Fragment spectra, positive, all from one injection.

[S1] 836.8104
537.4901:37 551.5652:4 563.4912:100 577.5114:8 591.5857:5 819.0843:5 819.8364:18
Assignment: Tentative composition C53H106NO5+. Much of the strong signal is not assigned to this ion. It comes off at 1739 s.

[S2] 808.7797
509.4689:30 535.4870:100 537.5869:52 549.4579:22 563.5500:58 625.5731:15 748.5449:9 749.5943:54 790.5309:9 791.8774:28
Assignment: Tentative composition C51H102NO5+. Much of the strong signal is not assigned to this ion. It comes off at 1713 s.

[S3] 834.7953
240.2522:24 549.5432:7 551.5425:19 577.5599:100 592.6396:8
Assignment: Tentative composition C53H104NO5+. A better scan would help confirm this. It comes off at 1732 s.
Peaks: 551.5425 = C36H71O3+; 577.5599 = C38H73O3+

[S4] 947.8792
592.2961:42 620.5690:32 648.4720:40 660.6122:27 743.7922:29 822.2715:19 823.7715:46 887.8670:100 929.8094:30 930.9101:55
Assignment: Tentative composition C59H115N2O6+. Another ion of the same compound would help confirm this. It comes off at 1751 s.

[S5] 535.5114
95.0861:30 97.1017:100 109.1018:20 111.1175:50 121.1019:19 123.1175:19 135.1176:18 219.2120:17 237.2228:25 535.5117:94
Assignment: Tentative composition C35H67O3+. It comes off at 1714 s.
Peaks: 95.0861 = C7H11+; 97.1017 = C7H13+; 109.1018 = C8H13+; 111.1175 = C8H15+; 121.1019 = C9H13+; 123.1175 = C9H15+; 135.1176 = C10H15+; 219.2120 = C16H27+; 237.2228 = C16H29O+; 535.5117 = precursor

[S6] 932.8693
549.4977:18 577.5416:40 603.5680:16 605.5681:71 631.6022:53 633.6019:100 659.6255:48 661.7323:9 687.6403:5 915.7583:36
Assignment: Tentative composition C59H114NO6+. It comes off at 1746 s.

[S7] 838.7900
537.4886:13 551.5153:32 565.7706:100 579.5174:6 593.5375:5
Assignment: Tentative composition C52H104NO6+. It comes off at 1707 s.

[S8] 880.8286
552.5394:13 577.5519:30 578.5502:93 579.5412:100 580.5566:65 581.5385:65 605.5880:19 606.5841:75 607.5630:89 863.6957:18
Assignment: Tentative composition C55H108NO6+. The selected precursor is its M+2 isotope peak. It comes off at 1723 s.

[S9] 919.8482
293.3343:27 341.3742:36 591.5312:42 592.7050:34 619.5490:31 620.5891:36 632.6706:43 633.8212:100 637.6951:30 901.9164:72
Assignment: Composition C57H111N2O6+; not identified further. Another ion of the same compound would help confirm this. It comes off at 1723 s.

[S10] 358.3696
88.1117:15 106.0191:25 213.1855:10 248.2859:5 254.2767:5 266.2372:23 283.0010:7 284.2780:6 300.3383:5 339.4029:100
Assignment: Composition C22H48NO2+; not identified further. It comes off at 1732 s.

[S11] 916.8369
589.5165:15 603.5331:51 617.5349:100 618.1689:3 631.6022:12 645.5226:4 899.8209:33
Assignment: Tentative composition C58H110NO6+. It comes off at 1708 s.

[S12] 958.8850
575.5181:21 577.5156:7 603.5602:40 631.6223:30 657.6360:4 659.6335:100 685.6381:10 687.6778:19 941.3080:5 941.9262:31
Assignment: Tentative composition C61H116NO6+. It comes off at 1747 s.

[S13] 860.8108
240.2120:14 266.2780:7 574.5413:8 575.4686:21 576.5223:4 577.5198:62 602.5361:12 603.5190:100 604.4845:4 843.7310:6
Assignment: Tentative composition C55H106NO5+. It comes off at 1732 s.

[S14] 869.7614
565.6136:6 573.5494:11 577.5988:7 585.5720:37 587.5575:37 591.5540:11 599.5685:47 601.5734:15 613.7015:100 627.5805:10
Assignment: Tentative composition C56H101O6+. A better scan would help confirm this. It comes off at 1712 s.

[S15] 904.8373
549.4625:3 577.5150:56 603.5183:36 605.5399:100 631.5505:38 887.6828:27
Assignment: Tentative composition C57H110NO6+. It comes off at 1719 s.

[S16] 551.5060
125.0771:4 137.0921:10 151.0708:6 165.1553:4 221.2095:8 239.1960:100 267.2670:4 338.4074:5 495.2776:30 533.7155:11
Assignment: Composition C35H67O4+; not identified further. A better scan would help confirm this. It comes off at 1736 s.

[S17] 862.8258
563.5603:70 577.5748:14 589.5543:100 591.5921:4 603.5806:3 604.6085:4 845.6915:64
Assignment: Tentative composition C55H108NO5+. It comes off at 1736 s.

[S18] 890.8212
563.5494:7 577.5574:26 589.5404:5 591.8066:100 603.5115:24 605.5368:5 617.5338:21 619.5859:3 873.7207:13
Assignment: Tentative composition C56H108NO6+. Much of the strong signal is not assigned to this ion. It comes off at 1706 s.

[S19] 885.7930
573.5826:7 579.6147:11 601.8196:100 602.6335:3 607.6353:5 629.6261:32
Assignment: Composition C55H106NaO6+; not identified further. A better scan would help confirm this. Much of the strong signal is not assigned to this ion. It comes off at 1752 s.

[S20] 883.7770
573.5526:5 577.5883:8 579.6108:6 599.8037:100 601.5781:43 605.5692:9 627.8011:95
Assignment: Composition C55H104NaO6+; not identified further. A better scan would help confirm this. Much of the strong signal is not assigned to this ion. It comes off at 1724 s.

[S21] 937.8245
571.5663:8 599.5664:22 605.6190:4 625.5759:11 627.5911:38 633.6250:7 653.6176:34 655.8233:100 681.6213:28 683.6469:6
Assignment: Composition C59H110NaO6+; not identified further. A better scan would help confirm this. It comes off at 1747 s.

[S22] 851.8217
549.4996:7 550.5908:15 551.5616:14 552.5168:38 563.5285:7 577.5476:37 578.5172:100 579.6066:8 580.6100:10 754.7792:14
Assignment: Tentative composition C53H107N2O5+. A better scan would help confirm this. It comes off at 1745 s.

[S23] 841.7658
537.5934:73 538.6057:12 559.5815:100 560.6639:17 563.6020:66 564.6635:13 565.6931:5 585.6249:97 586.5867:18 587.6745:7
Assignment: Tentative composition C53H102NaO5+. Another ion of the same compound would help confirm this. It comes off at 1740 s.

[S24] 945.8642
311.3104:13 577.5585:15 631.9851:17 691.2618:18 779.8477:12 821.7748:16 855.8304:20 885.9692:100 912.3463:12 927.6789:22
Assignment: Tentative composition C59H113N2O6+. Another ion of the same compound would help confirm this. It comes off at 1722 s.

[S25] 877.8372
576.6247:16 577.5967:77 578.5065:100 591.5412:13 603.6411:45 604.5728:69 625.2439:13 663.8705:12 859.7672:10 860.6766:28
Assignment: Tentative composition C55H109N2O5+. A better scan would help confirm this. It comes off at 1741 s.
Peaks: 577.5967 = C39H77O2+; 578.5065 = C35H66N2O4+•

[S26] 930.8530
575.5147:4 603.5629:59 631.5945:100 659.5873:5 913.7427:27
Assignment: Tentative composition C59H112NO6+. Class: Glycerolipids. It comes off at 1720 s.
Peaks: 603.5629 = C39H73NO3+•; 631.5945 = C41H77NO3+•

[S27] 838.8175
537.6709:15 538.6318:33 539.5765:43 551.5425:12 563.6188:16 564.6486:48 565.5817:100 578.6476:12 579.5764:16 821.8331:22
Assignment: Tentative composition C53H106NO5+. The selected precursor is its M+2 isotope peak. It comes off at 1742 s.

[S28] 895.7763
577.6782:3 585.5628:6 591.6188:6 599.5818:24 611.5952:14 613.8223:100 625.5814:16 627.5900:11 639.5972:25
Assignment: Composition C56H104NaO6+; not identified further. A better scan would help confirm this. It comes off at 1710 s.

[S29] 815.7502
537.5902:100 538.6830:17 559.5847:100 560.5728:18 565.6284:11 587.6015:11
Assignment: Tentative composition C51H100NaO5+. Another ion of the same compound would help confirm this. It comes off at 1744 s.

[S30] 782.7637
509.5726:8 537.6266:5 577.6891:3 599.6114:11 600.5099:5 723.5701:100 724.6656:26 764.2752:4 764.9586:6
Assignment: Tentative composition C49H100NO5+. A better scan would help confirm this. Much of the strong signal is not assigned to this ion. It comes off at 1717 s.

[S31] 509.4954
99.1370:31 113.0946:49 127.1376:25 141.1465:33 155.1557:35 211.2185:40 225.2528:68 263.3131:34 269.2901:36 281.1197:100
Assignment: Tentative composition C33H65O3+. A better scan would help confirm this. Much of the strong signal is not assigned to this ion. It comes off at 1717 s.

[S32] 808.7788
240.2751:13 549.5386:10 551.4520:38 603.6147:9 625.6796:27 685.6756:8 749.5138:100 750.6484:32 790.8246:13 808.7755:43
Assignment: Tentative composition C51H102NO5+. Much of the strong signal is not assigned to this ion. It comes off at 1737 s.

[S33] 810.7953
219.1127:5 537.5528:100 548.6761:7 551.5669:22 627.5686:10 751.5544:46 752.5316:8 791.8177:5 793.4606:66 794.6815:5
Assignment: Tentative composition C51H104NO5+. It comes off at 1742 s.

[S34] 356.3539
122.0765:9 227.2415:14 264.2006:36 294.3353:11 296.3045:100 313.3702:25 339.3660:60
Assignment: Tentative composition C22H46NO2+. It comes off at 1738 s.

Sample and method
Organism: Homo sapiens
Instrument: LTQ Orbitrap Velos
Treatment: viral protein orf9b plasmid
Material: cells
Time: 48 h
Strain: HEK293T
Title: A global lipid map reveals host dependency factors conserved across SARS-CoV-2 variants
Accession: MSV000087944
